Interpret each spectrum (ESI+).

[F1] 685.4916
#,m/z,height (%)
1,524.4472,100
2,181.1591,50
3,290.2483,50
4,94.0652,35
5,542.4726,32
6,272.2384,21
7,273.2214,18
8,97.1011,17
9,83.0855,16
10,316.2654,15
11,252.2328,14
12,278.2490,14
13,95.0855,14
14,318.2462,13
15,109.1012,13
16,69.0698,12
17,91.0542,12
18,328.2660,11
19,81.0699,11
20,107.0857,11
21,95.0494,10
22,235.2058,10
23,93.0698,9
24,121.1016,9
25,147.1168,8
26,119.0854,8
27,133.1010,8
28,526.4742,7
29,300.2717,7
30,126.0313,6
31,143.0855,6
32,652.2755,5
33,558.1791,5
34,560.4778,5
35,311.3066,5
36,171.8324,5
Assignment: Best ion formula, uncertain: C37H70N2O7P+. (p = 0.50). Retention time: 20.8 min.
Assigned peaks: 69.0698: C5H9+; 81.0699: C6H9+; 83.0855: C6H11+; 91.0542: C7H7+; 93.0698: C7H9+; 94.0652: C6H8N+; 95.0494: C6H7O+; 95.0855: C7H11+; 97.1011: C7H13+; 107.0857: C8H11+; 109.1012: C8H13+; 119.0854: C9H11+; 121.1016: C9H13+; 126.0313: C2H9NO3P+; 133.1010: C10H13+; 143.0855: C11H11+; 147.1168: C11H15+; 181.1591: C12H21O+; 235.2058: C16H27O+; 252.2328: C16H30NO+; 273.2214: C19H29O+; 290.2483: C19H32NO+; 311.3066: C19H39N2O+; 524.4472: C35H58NO2+ (C2H12NO5P lost)

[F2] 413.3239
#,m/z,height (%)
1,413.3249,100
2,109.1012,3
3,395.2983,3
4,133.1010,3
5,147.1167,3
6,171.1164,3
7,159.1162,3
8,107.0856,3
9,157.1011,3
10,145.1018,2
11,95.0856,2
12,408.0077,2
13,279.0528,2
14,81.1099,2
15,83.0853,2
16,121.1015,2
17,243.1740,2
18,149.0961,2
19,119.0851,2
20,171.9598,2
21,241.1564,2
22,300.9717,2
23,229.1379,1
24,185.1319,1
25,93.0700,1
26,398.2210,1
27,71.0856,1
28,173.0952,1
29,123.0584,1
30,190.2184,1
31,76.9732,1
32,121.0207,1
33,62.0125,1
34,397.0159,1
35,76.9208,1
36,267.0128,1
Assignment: Composition C22H46NaO5+; not identified further. This ion alone may not settle the call. Retention time: 20.9 min.

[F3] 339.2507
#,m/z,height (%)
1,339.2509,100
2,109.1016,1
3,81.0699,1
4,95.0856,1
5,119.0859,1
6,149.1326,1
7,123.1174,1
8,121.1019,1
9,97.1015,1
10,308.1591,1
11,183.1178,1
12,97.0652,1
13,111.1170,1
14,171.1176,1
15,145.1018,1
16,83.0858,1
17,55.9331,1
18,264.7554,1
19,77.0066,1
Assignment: [M+Na]+ of C18H36O4; a weak lead is 9,10-Dihydroxystearic acid, CCCCCCCCC(O)C(O)CCCCCCCC(=O)O or something close to it. This scan alone may not settle the call. (p = 0.57). Retention time: 20.8 min.
Ranked candidates for C18H36O4 [M+Na]+: 9,10-Dihydroxystearic acid, CCCCCCCCC(O)C(O)CCCCCCCC(=O)O 0.57; 9,18-dihydroxyoctadecanoic acid, O=C(O)CCCCCCCC(O)CCCCCCCCCO 0.03; 10,18-dihydroxyoctadecanoic acid, O=C(O)CCCCCCCCC(O)CCCCCCCCO 0.03; something else 0.37
Assigned peaks: 81.0699: C6H9+; 83.0858: C6H11+; 95.0856: C7H11+; 97.0652: C6H9O+; 97.1015: C7H13+; 109.1016: C8H13+; 111.1170: C8H15+; 119.0859: C9H11+; 121.1019: C9H13+; 123.1174: C9H15+; 145.1018: C11H13+ (C7H23NaO4 lost); 149.1326: C11H17+ (C7H19NaO4 lost); 339.2509: C18H36NaO4+ precursor

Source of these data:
Source given for the study: environmental samples
MS platform: Q Exactive
Study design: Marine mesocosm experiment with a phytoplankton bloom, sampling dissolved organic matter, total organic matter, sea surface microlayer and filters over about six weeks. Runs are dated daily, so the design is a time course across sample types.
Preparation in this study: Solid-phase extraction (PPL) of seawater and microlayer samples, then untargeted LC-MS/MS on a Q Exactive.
Extract: solid-phase extraction (PPL)
Setting: seaspray mesocosm
Material: total organic matter
Study: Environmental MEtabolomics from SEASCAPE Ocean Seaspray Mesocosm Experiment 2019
